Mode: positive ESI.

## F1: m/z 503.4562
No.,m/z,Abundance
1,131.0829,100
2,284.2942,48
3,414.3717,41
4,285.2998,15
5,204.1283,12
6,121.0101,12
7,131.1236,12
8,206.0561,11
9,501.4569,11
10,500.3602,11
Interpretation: Tentative composition C32H59N2O2+. RT = 570 s

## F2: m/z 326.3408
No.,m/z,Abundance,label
1,326.3414,100,precursor
2,256.2622,67,C16H34NO+ loss of C5H10
3,257.2653,12,
4,102.0903,3,C5H12NO+
5,199.9673,3,
6,130.1229,2,
7,165.9765,1,
Interpretation: C21H44NO+; most likely C21H43NO as [M+H]+. No structure assigned. Class: Fatty Acyls. (p = 0.98). RT = 495 s.
Chance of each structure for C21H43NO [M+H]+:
- amylamine-C16:0, CCCCCCCCCCCCCCCC(=O)NCCCCC, p=16%
- N-(3-methylbutyl)hexadecanamide, CCCCCCCCCCCCCCCC(=O)NCCC(C)C, p=10%
- CCCCCCCCCCCCCCCC(=O)NCC(C)CC (in silico), p=6%
- not listed, p=68%

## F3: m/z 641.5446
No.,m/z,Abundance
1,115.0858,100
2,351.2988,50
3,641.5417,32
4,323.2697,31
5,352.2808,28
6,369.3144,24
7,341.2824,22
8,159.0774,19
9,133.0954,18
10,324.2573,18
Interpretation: Small ions: 115.0858 C5H11N2O+. RT = 556 s

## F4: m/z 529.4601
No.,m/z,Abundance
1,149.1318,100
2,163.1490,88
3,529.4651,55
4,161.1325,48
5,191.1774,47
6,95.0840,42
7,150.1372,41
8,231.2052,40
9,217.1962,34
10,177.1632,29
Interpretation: Tentative composition C35H61O3+. RT = 546 s

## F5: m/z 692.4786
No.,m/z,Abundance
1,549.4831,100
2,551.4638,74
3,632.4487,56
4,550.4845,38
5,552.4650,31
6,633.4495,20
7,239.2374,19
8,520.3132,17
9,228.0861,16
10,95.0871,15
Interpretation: Mass differences fit C2H8NO4P to 551.4638. RT = 517 s

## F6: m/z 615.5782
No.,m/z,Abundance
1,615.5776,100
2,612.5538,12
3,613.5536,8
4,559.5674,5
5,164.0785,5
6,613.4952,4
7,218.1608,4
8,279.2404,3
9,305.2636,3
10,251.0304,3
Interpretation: Ion formula C38H76N2NaO2+; adduct and structure open. This ion alone may not settle the call. RT = 573 s

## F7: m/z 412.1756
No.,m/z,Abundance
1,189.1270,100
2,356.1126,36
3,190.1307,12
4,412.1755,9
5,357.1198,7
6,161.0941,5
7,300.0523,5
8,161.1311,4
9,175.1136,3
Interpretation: Likely metal adduct ion. (p = 0.54). RT = 495 s

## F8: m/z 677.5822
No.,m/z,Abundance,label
1,355.2832,100,C21H39O4+
2,115.0860,52,C5H11N2O+
3,377.3157,32,C23H41N2O2+
4,395.3277,30,C23H43N2O3+
5,369.3083,22,C21H41N2O3+
6,351.2984,19,C21H39N2O2+
7,352.2825,15,C21H38NO3+
8,378.3004,13,C23H40NO3+
9,359.2980,13,
10,159.0760,13,C6H11N2O3+
Interpretation: Tentative composition C41H77N2O5+. This spectrum alone may not be enough to confirm it. (p = 0.56). RT = 513 s.
Chance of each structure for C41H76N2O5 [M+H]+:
- CCCCCCCCC=CCCCCCCCC(=O)OC(C=CCCCCCCCC)CCCCCCC(=O)NC(CCCN)C(=O)O, p=10%
- CCCCCC=CCC=CCCCCCCCC(=O)OC(CCCCCCCCC)CCCCCCCC(=O)NC(CCCN)C(=O)O, p=3%
- not listed, p=87%

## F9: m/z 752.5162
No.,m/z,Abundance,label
1,164.0081,100,C2H8NNaO4P+
2,589.5186,72,
3,752.5135,54,precursor
4,611.5048,54,
5,705.5004,44,
6,612.5049,34,C34H72NNaO4P+
7,120.9655,29,
8,709.4747,28,C38H71NaO8P+ loss of C2H5N
9,590.5196,27,
10,706.5068,26,
Interpretation: Tentative composition C40H76NNaO8P+. (p = 0.75). RT = 516 s

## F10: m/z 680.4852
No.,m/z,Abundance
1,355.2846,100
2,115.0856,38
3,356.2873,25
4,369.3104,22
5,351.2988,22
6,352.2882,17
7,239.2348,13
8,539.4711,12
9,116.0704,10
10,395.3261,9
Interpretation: Small ions: 116.0704 C5H10NO2+, 115.0856 C5H11N2O+. RT = 515 s

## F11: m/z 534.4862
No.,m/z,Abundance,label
1,224.2356,100,C15H30N+
2,270.2414,40,C16H32NO2+
3,225.2428,27,
4,295.2085,10,
5,271.2379,9,
6,121.0995,9,
7,316.8015,8,
8,95.0878,5,
9,193.1053,5,
10,135.1144,5,
Interpretation: C34H64NO3+; most likely C34H63NO3 as [M+H]+. No structure assigned. (p = 0.80). RT = 571 s

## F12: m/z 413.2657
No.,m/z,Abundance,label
1,413.2647,100,precursor
2,301.1397,58,C16H22NaO4+
3,189.0166,20,
4,302.1446,11,
5,365.3605,11,
6,189.1245,10,C11H18NaO+
7,171.0094,9,
8,358.1290,6,
9,167.9953,6,
10,163.1455,5,
Interpretation: [M+Na]+ of C24H38O4; a weak lead is Diisooctyl phthalate, CC(C)CCCCCOC(=O)c1ccccc1C(=O)OCCCCCC(C)C or something close to it. Class: Benzene and substituted derivatives. (p = 0.55). RT = 508 s.
Chance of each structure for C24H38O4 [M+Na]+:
- Dioctyl Phthalate, CCCCCCCCOC(=O)c1ccccc1C(=O)OCCCCCCCC, p=30%
- Diisooctyl phthalate, CC(C)CCCCCOC(=O)c1ccccc1C(=O)OCCCCCC(C)C, p=26%
- CCCCCCC(C)OC(=O)c1ccccc1C(=O)OC(C)CCCCCC, p=5%
- not listed, p=39%

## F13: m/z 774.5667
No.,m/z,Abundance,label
1,633.5433,100,C40H73O5+
2,634.5455,32,
3,382.2216,16,C20H32NO6+
4,195.0002,12,
5,666.5272,11,
6,155.0099,10,C3H8O5P+
7,184.0746,9,
8,667.5133,9,
9,635.5561,8,
10,353.2995,8,
Interpretation: Tentative composition C42H81NO9P+. Class: Glycerophospholipids. (p = 0.90). RT = 564 s

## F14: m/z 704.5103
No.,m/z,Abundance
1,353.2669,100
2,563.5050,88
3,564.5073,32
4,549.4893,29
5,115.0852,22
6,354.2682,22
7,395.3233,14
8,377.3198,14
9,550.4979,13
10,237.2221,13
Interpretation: Small ions: 115.0852 C5H11N2O+. RT = 493 s

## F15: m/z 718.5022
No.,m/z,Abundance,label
1,577.4814,100,C36H65O5+
2,575.5024,90,C37H67O4+
3,578.4865,44,
4,576.5065,42,
5,339.2861,15,
6,265.2526,14,C18H33O+
7,579.4901,13,
8,549.4801,13,
9,325.2747,12,C20H37O3+
10,137.1310,9,
Interpretation: Tentative composition C38H73NO9P+. RT = 521 s

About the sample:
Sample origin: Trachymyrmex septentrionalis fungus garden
Mass spectrometer: maXis
Run details: extract: dichloromethane-methanol 2:1; material: fungus garden; latitude and longitude as deposited: 34.92 N, 79.35 W; method: reverse phase C18, ESI positive, maXis Q-TOF
Data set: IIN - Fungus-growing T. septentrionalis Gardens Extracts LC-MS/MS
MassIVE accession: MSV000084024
